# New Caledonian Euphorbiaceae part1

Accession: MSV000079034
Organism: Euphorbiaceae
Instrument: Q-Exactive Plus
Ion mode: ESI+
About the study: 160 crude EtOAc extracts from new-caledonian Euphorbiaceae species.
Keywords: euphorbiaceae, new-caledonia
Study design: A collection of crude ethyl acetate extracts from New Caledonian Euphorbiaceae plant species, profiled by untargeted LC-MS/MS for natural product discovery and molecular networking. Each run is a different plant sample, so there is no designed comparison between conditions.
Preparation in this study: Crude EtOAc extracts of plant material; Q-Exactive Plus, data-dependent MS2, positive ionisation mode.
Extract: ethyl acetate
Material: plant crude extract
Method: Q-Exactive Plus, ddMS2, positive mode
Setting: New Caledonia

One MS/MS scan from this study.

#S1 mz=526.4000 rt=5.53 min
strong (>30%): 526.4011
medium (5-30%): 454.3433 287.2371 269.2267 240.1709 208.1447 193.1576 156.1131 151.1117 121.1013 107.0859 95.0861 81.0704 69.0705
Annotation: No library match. Formula: undetermined. Small ions: 156.1131 C7H14N3O+, 121.1013 C9H13+, 107.0859 C8H11+, 95.0861 C7H11+, 81.0704 C6H9+, 69.0705 C5H9+.
